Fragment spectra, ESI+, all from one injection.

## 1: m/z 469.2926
98.9840 / 1.000 H4O4P+
69.0693 / 0.273 C5H9+
55.0541 / 0.164 C4H7+
83.0865 / 0.125
185.0780 / 0.122
67.0543 / 0.121 C5H7+
85.0278 / 0.092 C4H5O2+
104.1067 / 0.090
95.0842 / 0.066
75.0436 / 0.065 C3H7O2+
105.0705 / 0.064 C8H9+
71.0842 / 0.058
133.0998 / 0.056
93.0671 / 0.053
80.9720 / 0.053
57.0697 / 0.053 C4H9+
184.0704 / 0.053
107.0855 / 0.052 C8H11+
82.0732 / 0.052
269.1347 / 0.051
128.1043 / 0.051
185.0603 / 0.050 C12H9O2+
237.2192 / 0.050
81.0684 / 0.050
109.0996 / 0.048
175.1097 / 0.048
79.0536 / 0.048 C6H7+
81.0341 / 0.046 C5H5O+
ID: A weak lead: LPG O-16:1, C22H45O8P, [M+H]+. A better scan would help confirm this. Retention time: 2.8 min.

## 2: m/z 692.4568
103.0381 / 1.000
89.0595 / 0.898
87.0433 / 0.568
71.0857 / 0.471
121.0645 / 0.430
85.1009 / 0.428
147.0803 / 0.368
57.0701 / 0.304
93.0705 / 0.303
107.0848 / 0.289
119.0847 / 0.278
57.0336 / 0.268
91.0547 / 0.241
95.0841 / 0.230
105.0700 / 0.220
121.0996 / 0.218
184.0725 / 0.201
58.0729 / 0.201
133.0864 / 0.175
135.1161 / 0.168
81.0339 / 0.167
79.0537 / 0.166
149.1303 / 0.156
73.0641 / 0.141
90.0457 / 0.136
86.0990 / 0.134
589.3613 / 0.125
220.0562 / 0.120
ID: By mass alone: 135.1161 C10H15+, 133.0864 C6H13O3+, 119.0847 C9H11+, 107.0848 C8H11+, 105.0700 C8H9+, 103.0381 C4H7O3+, 93.0705 C7H9+, 91.0547 C7H7+, 89.0595 C4H9O2+, 87.0433 C4H7O2+, 85.1009 C6H13+, 81.0339 C5H5O+, 79.0537 C6H7+, 71.0857 C5H11+, 57.0701 C4H9+, 57.0336 C3H5O+. Tentative formulas, best first: C35H66NO12+ (score 0.43, explains 88%). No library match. Retention time: 4.3 min.

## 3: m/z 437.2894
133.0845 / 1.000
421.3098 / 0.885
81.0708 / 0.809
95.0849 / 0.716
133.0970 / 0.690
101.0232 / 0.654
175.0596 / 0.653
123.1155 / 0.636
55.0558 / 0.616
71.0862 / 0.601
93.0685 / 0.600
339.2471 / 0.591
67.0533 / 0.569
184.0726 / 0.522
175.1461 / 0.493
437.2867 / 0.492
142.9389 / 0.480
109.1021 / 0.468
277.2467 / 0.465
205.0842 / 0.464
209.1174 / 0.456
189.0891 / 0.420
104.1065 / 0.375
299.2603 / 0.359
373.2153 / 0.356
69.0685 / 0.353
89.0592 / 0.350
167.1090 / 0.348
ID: By mass alone: 133.0970 C5H13N2O2+, 104.1065 C5H14NO+, 101.0232 C4H5O3+, 95.0849 C7H11+, 89.0592 C4H9O2+, 71.0862 C5H11+. No confident formula. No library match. Retention time: 2.7 min.

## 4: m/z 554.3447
184.0728 / 1.000 C5H15NO4P+
133.0844 / 0.108
71.0491 / 0.099 C4H7O+
536.3312 / 0.073
89.0596 / 0.072 C4H9O2+
539.4146 / 0.055
111.0804 / 0.052 C7H11O+
159.1136 / 0.051
421.2422 / 0.050
203.1425 / 0.050 C14H19O+
301.2505 / 0.049
223.0140 / 0.049
293.2082 / 0.048
293.2444 / 0.048
185.0735 / 0.047
133.1002 / 0.047 C10H13+
203.0911 / 0.045 C9H15O5+
124.9967 / 0.045
383.1139 / 0.044
154.1297 / 0.044
554.3404 / 0.043 C26H53NO9P+ precursor
290.2531 / 0.042
136.0751 / 0.041 C8H10NO+
71.0852 / 0.041 C5H11+
ID: Ion formula probably C26H53NO9P+. Likely class: Glycerophospholipids. Retention time: 3.0 min.

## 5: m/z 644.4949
459.2795 / 1.000 C20H43O11+
133.0854 / 0.797 C6H13O3+
89.0596 / 0.744 C4H9O2+
644.4926 / 0.480 C32H70NO11+ precursor
177.1122 / 0.353 C8H17O4+
460.2823 / 0.350
265.1657 / 0.069 C12H25O6+
87.0441 / 0.067 C4H7O2+
221.1371 / 0.065 C10H21O5+
461.2856 / 0.057
178.1154 / 0.054
90.0618 / 0.048
134.0891 / 0.045
415.2527 / 0.041 C18H39O10+
ID: C32H70NO11+; most likely C32H66O11 as [M+NH4]+. No structure assigned. Retention time: 3.4 min.
Possible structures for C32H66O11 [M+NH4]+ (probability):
CCCCCCCCCCCCOCCOCCOCCOCCOCCOCCOCCOCCOCCOCCO, p=0.20
CC(C)CC(C)CC(CC(C)C)OCCOCCOCCOCCOCCOCCOCCOCCOCCOCCO, p=0.06
CCCCCCCCCCC(C)OCCOCCOCCOCCOCCOCCOCCOCCOCCOCCO (in silico), p=0.04
none of these, p=0.70

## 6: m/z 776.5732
776.5714 / 1.000 C38H82NO14+ precursor
133.0854 / 0.505 C6H13O3+
591.3581 / 0.492 C26H55O14+
89.0592 / 0.345 C4H9O2+
592.3618 / 0.261
177.1110 / 0.193
221.1365 / 0.078
175.0954 / 0.072 C8H15O4+
87.0443 / 0.054 C4H7O2+
134.0893 / 0.046
397.2408 / 0.046
759.5444 / 0.045 C38H79O14+ (NH3 lost)
131.0699 / 0.044 C6H11O3+
90.0634 / 0.036
547.3311 / 0.035 C24H51O13+
760.5414 / 0.030 C37H78NO14+ (CH4 lost)
265.1645 / 0.028 C12H25O6+
593.3647 / 0.028
161.1175 / 0.021 C8H17O3+
325.2720 / 0.021 C20H37O3+
ID: Ion formula probably C38H82NO14+. Likely class: Organooxygen compounds. Retention time: 3.5 min.
Possible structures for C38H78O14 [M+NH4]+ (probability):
CCCCCCCCCCCCOCCOCCOCCOCCOCCOCCOCCOCCOCCOCCOCCOCCOCCO, p=0.42
none of these, p=0.58

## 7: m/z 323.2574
55.0547 / 1.000 C4H7+
67.0543 / 0.736 C5H7+
65.0380 / 0.469 C5H5+
77.0377 / 0.207 C6H5+
155.0837 / 0.170
59.0497 / 0.170 C3H7O+
91.0313 / 0.139
81.0710 / 0.138
106.0715 / 0.135
93.0711 / 0.128
139.0379 / 0.120 C7H7O3+
79.0539 / 0.103 C6H7+
107.0724 / 0.099
226.0767 / 0.095
131.0469 / 0.091
56.0564 / 0.086
154.0763 / 0.079
127.0529 / 0.075
115.0510 / 0.067
153.0707 / 0.065
57.0327 / 0.062 C3H5O+
184.0722 / 0.061
53.0383 / 0.057 C4H5+
79.0411 / 0.056
105.0679 / 0.048
142.0781 / 0.047
179.0810 / 0.045
ID: C20H35O3+; most likely C20H34O3 as [M+H]+. No structure assigned. Retention time: 2.8 min.

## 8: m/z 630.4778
459.2787 / 1.000 C20H43O11+
133.0854 / 0.979 C6H13O3+
89.0597 / 0.904 C4H9O2+
177.1119 / 0.730 C8H17O4+
630.4744 / 0.514 C31H68NO11+ precursor
460.2831 / 0.493
221.1380 / 0.225 C10H21O5+
178.1128 / 0.193
184.0726 / 0.167 C9H12O4+•
265.1642 / 0.108 C12H25O6+
415.2507 / 0.107
91.0749 / 0.104 C4H11O2+
131.0684 / 0.096
279.2338 / 0.089
188.0987 / 0.086
71.0844 / 0.083
80.0536 / 0.082
90.0628 / 0.082
176.0989 / 0.082
151.0723 / 0.081
234.0833 / 0.081
263.1992 / 0.080 C17H27O2+
616.4060 / 0.078
155.0970 / 0.075
457.2366 / 0.074
279.1584 / 0.073 C16H23O4+
545.3356 / 0.072
346.2444 / 0.070
ID: C31H68NO11+; most likely C31H64O11 as [M+NH4]+. No structure assigned. Retention time: 3.2 min.
Possible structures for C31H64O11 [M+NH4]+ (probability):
CCCCCCCCCCCOCCOCCOCCOCCOCCOCCOCCOCCOCCOCCO, p=0.15
none of these, p=0.85

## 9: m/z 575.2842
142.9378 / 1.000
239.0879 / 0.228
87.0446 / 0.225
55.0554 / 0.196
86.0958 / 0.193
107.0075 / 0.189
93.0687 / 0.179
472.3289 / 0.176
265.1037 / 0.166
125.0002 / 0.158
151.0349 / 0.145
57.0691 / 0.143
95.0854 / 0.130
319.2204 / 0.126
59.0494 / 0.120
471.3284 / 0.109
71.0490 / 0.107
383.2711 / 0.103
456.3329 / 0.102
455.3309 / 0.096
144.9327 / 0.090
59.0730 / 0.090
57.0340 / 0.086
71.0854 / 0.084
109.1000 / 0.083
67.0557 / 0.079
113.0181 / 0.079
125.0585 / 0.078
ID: By mass alone: 95.0854 C7H11+, 87.0446 C4H7O2+, 86.0958 C5H12N+, 71.0854 C5H11+, 59.0494 C3H7O+, 57.0691 C4H9+, 57.0340 C3H5O+. No confident formula. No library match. Retention time: 4.4 min.

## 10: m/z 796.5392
796.5414 / 1.000 C40H78NO14+ precursor
89.0595 / 0.602 C4H9O2+
133.0854 / 0.294 C6H13O3+
177.1125 / 0.212 C8H17O4+
780.5121 / 0.191 C39H74NO14+ (CH4 lost)
277.2151 / 0.175 C18H29O2+
57.0692 / 0.128 C4H9+
175.0956 / 0.113 C8H15O4+
779.5187 / 0.108 C40H75O14+ (NH3 lost)
184.0720 / 0.094 C9H12O4+•
131.0683 / 0.084
293.1981 / 0.082 C17H27NO3+•
246.1714 / 0.069
87.0422 / 0.061
476.2735 / 0.061
175.1449 / 0.060
357.2443 / 0.060
309.1871 / 0.057
447.1880 / 0.056
213.1427 / 0.055
545.2441 / 0.054
90.0643 / 0.052
95.0837 / 0.051
579.3404 / 0.050 C28H51O12+
735.4919 / 0.050 C38H71O13+ (C2H7NO lost)
780.4036 / 0.050
551.3159 / 0.048
255.1582 / 0.047 C14H23O4+
ID: Ion formula probably C40H78NO14+. A better scan would help confirm this. Retention time: 3.1 min.

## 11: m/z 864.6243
89.0597 / 1.000 C4H9O2+
184.0729 / 0.147 C9H12O4+•
133.0850 / 0.106 C6H13O3+
109.0635 / 0.071
149.0589 / 0.046 C9H9O2+
107.0834 / 0.043
71.0493 / 0.042 C4H7O+
84.0441 / 0.040
ID: Ion formula probably C42H90NO16+. Retention time: 3.2 min.
Possible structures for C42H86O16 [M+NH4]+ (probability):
CCCCCCCCCCCCOCCOCCOCCOCCOCCOCCOCCOCCOCCOCCOCCOCCOCCOCCOCCO, p=0.20
none of these, p=0.80

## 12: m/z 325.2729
57.0692 / 1.000 C4H9+
109.1008 / 0.909 C8H13+
69.0700 / 0.860 C5H9+
81.0687 / 0.815
95.0854 / 0.801 C7H11+
83.0848 / 0.756 C6H11+
93.0699 / 0.703 C7H9+
55.0536 / 0.641 C4H7+
135.1160 / 0.610 C10H15+
67.0533 / 0.592 C5H7+
107.0862 / 0.589 C8H11+
89.0587 / 0.446
97.1000 / 0.441
85.0996 / 0.356
237.2200 / 0.353 C16H29O+ (C4H8O2 lost)
193.0855 / 0.339
181.0818 / 0.334
171.9894 / 0.333
325.2725 / 0.323 C20H37O3+ precursor
171.0770 / 0.320
269.1331 / 0.308
161.1315 / 0.307 C12H17+
58.0718 / 0.271
121.0999 / 0.271
57.0340 / 0.269 C3H5O+
183.1165 / 0.245
101.0574 / 0.235
55.0170 / 0.234 C3H3O+
ID: Ion formula probably C20H37O3+. Retention time: 2.7 min.

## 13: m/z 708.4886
57.0703 / 1.000 C4H9+
71.0851 / 0.858 C5H11+
89.0596 / 0.579 C4H9O2+
86.0959 / 0.354 C5H12N+
91.0533 / 0.307 C7H7+
121.0640 / 0.298 C8H9O+
87.0441 / 0.290 C4H7O2+
157.0632 / 0.287
93.0693 / 0.232 C7H9+
81.0684 / 0.231
339.1404 / 0.231
184.0735 / 0.230 C9H12O4+•
119.0858 / 0.226 C9H11+
67.0543 / 0.216 C5H7+
55.0547 / 0.212 C4H7+
121.1001 / 0.197
69.0700 / 0.175 C5H9+
161.0960 / 0.163 C11H13O+
85.0286 / 0.162 C4H5O2+
83.0481 / 0.156
161.1322 / 0.140 C12H17+
104.1057 / 0.139
133.0848 / 0.133 C6H13O3+
86.0344 / 0.131
233.1864 / 0.130
135.0796 / 0.129 C9H11O+
276.0620 / 0.128 C14H12O6+•
98.0588 / 0.128
ID: Ion formula probably C36H70NO12+. A better scan would help confirm this. Retention time: 3.2 min.
Possible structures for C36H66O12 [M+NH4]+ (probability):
CCCCCCCCc1ccc(OCCOCCOCCOCCOCCOCCOCCOCCOCCOCCOCCO)cc1, p=0.15
Octoxynol-11, CC(C)(C)CC(C)(C)c1ccc(OCCOCCOCCOCCOCCOCCOCCOCCOCCOCCOCCO)cc1, p=0.03
none of these, p=0.82

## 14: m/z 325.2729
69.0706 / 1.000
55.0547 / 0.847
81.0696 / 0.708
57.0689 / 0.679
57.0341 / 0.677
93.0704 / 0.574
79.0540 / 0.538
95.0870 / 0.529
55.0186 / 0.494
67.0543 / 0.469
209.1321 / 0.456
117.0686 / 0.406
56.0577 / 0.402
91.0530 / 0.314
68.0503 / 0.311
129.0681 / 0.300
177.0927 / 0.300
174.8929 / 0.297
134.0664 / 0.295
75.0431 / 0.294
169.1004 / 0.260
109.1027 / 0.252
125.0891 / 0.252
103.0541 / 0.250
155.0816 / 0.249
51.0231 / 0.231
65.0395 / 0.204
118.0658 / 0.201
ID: Ion formula probably C20H37O3+. Retention time: 3.1 min.

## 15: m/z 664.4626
89.0594 / 1.000 C4H9O2+
664.4620 / 0.997 C34H66NO11+ precursor
133.0849 / 0.980 C6H13O3+
647.4361 / 0.676 C34H63O11+ (NH3 lost)
648.4385 / 0.502
177.1106 / 0.461
71.0852 / 0.326 C5H11+
277.2163 / 0.315 C18H29O2+
87.0441 / 0.284 C4H7O2+
233.1902 / 0.209 C16H25O+
535.3086 / 0.161 C26H47O11+
321.2425 / 0.138 C20H33O3+
184.0727 / 0.136 C9H12O4+•
175.0963 / 0.131 C8H15O4+
649.4387 / 0.131
131.0700 / 0.115 C6H11O3+
57.0688 / 0.110
134.0885 / 0.094
303.2305 / 0.085 C20H31O2+
365.2657 / 0.075
95.0855 / 0.075 C7H11+
221.1367 / 0.069
121.0647 / 0.069 C8H9O+
73.0641 / 0.066 C4H9O+
520.3446 / 0.065
191.1057 / 0.065 C12H15O2+
193.1200 / 0.061
278.2199 / 0.061
ID: [M+NH4]+ of C34H62O11; best candidate, uncertain: Oxtoxynol-10, CC(C)(C)CC(C)(C)c1ccc(OCCOCCOCCOCCOCCOCCOCCOCCOCCOCCO)cc1. Likely class: Benzene and substituted derivatives. Retention time: 3.2 min.
Possible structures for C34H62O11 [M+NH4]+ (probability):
Oxtoxynol-10, CC(C)(C)CC(C)(C)c1ccc(OCCOCCOCCOCCOCCOCCOCCOCCOCCOCCO)cc1, p=0.58
CCCCCCCCc1ccc(OCCOCCOCCOCCOCCOCCOCCOCCOCCOCCO)cc1, p=0.06
CCCCCC(C)(C)c1ccc(OCCOCCOCCOCCOCCOCCOCCOCCOCCOCCO)cc1, p=0.04
CC(C)(C)c1ccc(OCCOCCOCCOCCOCCOCCOCCOCCOCCOCCO)c(C(C)(C)C)c1, p=0.03
none of these, p=0.29

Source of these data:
Organism or sample type: Tunicata
Acquired on: 6545 Q-TOF LC/MS
Preparation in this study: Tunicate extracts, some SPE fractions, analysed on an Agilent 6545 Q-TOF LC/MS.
Method: Agilent 6545 Q-TOF LC/MS
Material: tunicate
Title: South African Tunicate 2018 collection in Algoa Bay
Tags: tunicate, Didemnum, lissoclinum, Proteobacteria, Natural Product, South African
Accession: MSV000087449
